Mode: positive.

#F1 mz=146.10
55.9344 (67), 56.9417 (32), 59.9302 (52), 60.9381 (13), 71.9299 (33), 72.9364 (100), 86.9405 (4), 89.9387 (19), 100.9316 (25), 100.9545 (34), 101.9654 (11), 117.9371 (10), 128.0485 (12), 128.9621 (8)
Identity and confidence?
Likely inorganic or metal-containing ion. Observed at 1 s.

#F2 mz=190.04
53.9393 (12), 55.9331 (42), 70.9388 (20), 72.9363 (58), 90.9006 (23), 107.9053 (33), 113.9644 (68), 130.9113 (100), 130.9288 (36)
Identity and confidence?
Likely inorganic or metal-containing ion. This scan alone may not settle the call. Observed at 1 s.

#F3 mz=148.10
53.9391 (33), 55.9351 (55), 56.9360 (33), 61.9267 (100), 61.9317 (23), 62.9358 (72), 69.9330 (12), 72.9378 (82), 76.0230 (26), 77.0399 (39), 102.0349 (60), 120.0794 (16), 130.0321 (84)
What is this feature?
Likely inorganic or metal-containing ion. This scan alone may not settle the call. Observed at 3 s.

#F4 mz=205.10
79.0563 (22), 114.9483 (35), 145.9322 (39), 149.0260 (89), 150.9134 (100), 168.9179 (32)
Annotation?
Likely inorganic or metal-containing ion. This scan alone may not settle the call. Observed at 2 s.

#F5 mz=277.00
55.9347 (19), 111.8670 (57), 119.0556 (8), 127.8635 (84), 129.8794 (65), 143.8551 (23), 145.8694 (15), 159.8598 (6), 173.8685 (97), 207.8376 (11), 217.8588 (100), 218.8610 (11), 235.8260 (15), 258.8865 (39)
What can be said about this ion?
Likely inorganic or metal-containing ion. Observed at 2 s.

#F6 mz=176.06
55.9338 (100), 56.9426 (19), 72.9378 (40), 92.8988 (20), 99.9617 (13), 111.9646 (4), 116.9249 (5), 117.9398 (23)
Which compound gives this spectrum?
Likely inorganic or metal-containing ion. Observed at 3 s.

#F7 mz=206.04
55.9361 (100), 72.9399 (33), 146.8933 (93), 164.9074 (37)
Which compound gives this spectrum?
Likely inorganic or metal-containing ion. This scan alone may not settle the call. Observed at 3 s.

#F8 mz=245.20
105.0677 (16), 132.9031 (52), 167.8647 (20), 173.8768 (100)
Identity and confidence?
Likely inorganic or metal-containing ion. This scan alone may not settle the call. Observed at 2 s.

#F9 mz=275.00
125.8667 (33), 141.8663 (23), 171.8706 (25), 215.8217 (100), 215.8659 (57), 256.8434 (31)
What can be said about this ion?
Likely inorganic or metal-containing ion. Observed at 2 s.

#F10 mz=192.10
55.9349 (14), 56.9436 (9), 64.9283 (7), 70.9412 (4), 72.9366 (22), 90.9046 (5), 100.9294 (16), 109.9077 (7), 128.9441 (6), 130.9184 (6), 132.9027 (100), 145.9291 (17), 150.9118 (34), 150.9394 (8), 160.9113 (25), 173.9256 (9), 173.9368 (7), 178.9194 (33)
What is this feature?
Likely inorganic or metal-containing ion. Observed at 4 s.

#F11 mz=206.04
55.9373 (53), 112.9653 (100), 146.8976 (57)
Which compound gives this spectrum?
Likely inorganic or metal-containing ion. This scan alone may not settle the call. Observed at 1 s.

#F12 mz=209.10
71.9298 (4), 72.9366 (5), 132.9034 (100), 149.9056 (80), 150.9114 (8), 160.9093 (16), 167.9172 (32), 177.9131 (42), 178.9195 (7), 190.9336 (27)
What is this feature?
Likely inorganic or metal-containing ion. Observed at 2 s.

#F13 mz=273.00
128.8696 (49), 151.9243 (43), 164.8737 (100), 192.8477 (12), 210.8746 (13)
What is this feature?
Likely inorganic or metal-containing ion. This scan alone may not settle the call. Observed at 3 s.

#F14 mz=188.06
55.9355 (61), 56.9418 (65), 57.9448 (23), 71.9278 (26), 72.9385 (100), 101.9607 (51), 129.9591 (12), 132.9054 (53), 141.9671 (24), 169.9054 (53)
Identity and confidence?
Likely inorganic or metal-containing ion. This scan alone may not settle the call. Observed at 3 s.

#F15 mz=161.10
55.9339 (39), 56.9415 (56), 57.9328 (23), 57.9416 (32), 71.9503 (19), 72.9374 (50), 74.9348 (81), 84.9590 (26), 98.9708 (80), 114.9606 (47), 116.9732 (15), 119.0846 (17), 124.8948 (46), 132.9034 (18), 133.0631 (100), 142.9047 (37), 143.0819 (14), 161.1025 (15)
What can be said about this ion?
Likely inorganic or metal-containing ion. Observed at 1 s.

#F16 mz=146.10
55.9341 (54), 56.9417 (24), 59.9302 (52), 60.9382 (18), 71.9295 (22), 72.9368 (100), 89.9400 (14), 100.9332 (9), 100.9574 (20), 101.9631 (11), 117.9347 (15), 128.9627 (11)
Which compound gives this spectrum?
Likely inorganic or metal-containing ion. Observed at 4 s.

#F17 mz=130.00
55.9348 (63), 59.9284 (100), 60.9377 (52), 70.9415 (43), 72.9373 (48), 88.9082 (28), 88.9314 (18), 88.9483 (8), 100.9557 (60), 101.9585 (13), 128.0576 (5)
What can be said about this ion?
Likely inorganic or metal-containing ion. Observed at 2 s.

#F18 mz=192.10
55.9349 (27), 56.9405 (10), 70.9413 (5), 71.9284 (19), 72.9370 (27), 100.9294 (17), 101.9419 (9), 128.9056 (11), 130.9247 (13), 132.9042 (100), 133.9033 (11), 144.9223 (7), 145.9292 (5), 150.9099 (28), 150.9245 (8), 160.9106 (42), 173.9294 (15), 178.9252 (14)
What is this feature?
Likely inorganic or metal-containing ion. Observed at 1 s.

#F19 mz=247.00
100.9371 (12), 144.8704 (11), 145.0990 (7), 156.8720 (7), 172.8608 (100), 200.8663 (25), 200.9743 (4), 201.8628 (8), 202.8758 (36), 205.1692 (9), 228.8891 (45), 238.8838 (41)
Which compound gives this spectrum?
Likely inorganic or metal-containing ion. This scan alone may not settle the call. Observed at 2 s.

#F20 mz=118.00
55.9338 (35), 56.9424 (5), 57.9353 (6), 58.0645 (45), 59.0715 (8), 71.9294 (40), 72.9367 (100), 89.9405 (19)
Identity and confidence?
Likely inorganic or metal-containing ion. Observed at 2 s.

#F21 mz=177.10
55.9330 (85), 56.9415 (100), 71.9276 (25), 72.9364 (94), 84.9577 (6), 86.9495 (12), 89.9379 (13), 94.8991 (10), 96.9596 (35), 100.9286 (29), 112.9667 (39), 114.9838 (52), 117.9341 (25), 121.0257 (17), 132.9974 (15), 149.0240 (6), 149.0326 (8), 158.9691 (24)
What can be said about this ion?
Likely inorganic or metal-containing ion. Observed at 1 s.

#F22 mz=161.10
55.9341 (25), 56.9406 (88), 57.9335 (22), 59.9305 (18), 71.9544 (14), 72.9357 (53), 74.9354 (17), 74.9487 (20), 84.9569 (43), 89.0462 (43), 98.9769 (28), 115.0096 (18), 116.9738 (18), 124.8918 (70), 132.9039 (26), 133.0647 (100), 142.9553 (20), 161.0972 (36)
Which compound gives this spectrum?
Likely inorganic or metal-containing ion. This scan alone may not settle the call. Observed at 4 s.

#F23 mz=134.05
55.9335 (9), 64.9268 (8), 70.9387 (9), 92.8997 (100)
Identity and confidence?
Likely inorganic or metal-containing ion. Observed at 3 s.

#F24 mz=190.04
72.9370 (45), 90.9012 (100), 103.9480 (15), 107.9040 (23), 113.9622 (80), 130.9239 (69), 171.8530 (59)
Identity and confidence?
Likely inorganic or metal-containing ion. This scan alone may not settle the call. Observed at 3 s.

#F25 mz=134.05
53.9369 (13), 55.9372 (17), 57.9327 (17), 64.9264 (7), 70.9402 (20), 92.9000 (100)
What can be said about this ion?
Likely inorganic or metal-containing ion. Observed at 1 s.

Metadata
Source: Mus musculus
Mass spectrometer: ABI Sciex 5600 TripleTOF
Treatment: none (chow diet)
Material: serum
Genotype: wild type
This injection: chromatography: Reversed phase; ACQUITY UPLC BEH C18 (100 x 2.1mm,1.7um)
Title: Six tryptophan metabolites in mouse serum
